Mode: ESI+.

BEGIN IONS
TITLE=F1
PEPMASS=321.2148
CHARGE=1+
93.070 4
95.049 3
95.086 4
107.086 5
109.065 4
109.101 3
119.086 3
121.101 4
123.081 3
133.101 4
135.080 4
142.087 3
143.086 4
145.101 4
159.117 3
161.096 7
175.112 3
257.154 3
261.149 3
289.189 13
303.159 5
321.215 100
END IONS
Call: Best ion formula, uncertain: C16H30N2NaO3+. Another ion of the same compound would help confirm this. (p = 0.58). It comes off at 403 s.

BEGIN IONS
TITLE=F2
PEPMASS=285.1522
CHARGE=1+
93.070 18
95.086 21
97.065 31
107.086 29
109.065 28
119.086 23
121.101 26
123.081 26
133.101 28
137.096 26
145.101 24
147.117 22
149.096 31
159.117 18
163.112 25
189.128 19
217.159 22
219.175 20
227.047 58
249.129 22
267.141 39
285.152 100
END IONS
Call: Ion C15H25O3S+, likely [M+H]+ of C15H24O3S; structure open. A better scan would help confirm this. (p = 0.83). It comes off at 397 s.

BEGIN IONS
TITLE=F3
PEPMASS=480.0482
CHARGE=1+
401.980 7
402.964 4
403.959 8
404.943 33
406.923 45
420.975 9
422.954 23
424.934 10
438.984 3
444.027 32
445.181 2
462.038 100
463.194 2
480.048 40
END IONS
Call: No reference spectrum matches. No confident formula. Losses from the precursor: H2O to 462.038, 2 H2O to 444.027. It comes off at 402 s.

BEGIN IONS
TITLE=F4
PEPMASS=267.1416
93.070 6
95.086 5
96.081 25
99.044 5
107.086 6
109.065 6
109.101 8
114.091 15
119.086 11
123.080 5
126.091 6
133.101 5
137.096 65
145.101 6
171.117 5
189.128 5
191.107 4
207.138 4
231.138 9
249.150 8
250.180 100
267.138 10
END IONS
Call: The ion is C15H23O2S+. Another ion of the same compound would help confirm this. Much of the strong signal is not assigned to this ion. It comes off at 399 s.

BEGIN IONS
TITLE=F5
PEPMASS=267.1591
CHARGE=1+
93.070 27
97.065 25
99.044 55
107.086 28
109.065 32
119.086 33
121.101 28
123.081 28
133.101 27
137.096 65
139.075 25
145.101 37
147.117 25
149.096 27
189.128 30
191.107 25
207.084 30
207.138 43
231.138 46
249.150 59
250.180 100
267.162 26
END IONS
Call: The ion is C15H23O4+. A better scan would help confirm this. (p = 0.97). It comes off at 420 s.

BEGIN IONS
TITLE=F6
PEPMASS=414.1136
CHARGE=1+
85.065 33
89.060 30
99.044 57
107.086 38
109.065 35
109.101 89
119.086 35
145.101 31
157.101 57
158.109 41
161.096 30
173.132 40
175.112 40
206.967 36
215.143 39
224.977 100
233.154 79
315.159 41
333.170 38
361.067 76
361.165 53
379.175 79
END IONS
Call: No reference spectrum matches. Formula candidates: C12H26NNaO11P+ (score 0.17, explains 80%). Fragments with one fitting formula: 173.132 C13H17+, 157.101 C12H13+, 109.101 C8H13+, 107.086 C8H11+, 99.044 C5H7O2+. It comes off at 377 s.

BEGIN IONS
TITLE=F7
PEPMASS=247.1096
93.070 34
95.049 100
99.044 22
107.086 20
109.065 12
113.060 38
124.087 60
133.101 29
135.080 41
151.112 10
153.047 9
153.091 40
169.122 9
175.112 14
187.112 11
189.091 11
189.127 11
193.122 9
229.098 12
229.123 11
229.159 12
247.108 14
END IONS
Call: Ion C13H15N2O3+, likely [M+H]+ of C13H14N2O3; structure open. (p = 0.82). It comes off at 393 s.

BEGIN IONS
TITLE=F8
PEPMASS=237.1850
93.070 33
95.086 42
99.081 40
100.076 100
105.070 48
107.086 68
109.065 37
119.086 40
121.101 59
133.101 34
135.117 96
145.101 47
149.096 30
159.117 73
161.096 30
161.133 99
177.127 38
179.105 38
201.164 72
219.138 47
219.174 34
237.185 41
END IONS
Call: Ion C15H25O2+, likely [M+H]+ of C15H24O2; structure open. (p = 0.97). It comes off at 419 s.

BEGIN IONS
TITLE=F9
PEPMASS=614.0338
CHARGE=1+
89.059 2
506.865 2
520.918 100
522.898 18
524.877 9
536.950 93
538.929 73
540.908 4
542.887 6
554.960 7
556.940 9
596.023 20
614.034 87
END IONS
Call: Reads as inorganic or metal-containing ion. (p = 0.80). It comes off at 410 s.

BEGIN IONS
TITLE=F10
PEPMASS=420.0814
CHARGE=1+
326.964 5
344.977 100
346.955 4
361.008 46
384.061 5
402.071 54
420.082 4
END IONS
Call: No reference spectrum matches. No confident formula. Losses from the precursor: H2O to 402.071, C3H9N to 361.008. It comes off at 379 s.

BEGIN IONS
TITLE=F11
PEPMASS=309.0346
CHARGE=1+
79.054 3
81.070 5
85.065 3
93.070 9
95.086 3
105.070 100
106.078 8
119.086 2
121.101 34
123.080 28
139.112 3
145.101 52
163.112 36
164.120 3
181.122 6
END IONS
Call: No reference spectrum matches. No confident formula. Fragments with one fitting formula: 105.070 C8H9+, 93.070 C7H9+, 81.070 C6H9+. It comes off at 383 s.

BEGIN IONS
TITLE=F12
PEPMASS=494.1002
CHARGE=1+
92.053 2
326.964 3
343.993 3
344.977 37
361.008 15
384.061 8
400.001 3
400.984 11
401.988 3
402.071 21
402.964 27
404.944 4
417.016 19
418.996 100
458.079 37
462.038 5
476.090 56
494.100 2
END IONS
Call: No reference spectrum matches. No confident formula. Losses from the precursor: H2O to 476.090, 2 H2O to 458.079. It comes off at 415 s.

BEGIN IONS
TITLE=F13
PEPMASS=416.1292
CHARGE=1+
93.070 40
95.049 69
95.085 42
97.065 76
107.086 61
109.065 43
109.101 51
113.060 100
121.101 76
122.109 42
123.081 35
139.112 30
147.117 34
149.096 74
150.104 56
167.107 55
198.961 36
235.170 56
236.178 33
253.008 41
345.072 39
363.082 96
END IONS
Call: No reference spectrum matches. Formula candidates: C12H28NNaO11P+ (score 0.11, explains 100%). Fragments with one fitting formula: 149.096 C10H13O+, 113.060 C6H9O2+, 107.086 C8H11+, 97.065 C6H9O+, 95.049 C6H7O+. It comes off at 402 s.

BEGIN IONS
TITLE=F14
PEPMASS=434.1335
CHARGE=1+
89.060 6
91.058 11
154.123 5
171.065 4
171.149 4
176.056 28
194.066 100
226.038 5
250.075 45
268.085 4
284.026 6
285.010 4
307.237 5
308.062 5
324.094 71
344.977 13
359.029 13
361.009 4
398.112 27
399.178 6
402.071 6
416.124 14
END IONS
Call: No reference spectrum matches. No confident formula. Losses from the precursor: H2O to 416.124, 2 H2O to 398.112. Fragments with one fitting formula: 89.060 C4H9O2+. It comes off at 417 s.

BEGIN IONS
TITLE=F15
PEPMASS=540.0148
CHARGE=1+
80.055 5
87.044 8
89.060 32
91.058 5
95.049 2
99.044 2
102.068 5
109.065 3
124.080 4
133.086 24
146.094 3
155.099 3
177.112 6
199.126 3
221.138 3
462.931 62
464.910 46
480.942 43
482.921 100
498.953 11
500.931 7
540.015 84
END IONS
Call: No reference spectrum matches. No confident formula. Losses from the precursor: C3H9N to 480.942. Fragments with one fitting formula: 133.086 C6H13O3+, 89.060 C4H9O2+, 87.044 C4H7O2+. Commonly read as 133.086 (polyethylene glycol unit), 89.060 (polyethylene glycol unit), though other structures fit. It comes off at 408 s.

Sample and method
Source given for the study: environmental samples
MS platform: Q Exactive
Study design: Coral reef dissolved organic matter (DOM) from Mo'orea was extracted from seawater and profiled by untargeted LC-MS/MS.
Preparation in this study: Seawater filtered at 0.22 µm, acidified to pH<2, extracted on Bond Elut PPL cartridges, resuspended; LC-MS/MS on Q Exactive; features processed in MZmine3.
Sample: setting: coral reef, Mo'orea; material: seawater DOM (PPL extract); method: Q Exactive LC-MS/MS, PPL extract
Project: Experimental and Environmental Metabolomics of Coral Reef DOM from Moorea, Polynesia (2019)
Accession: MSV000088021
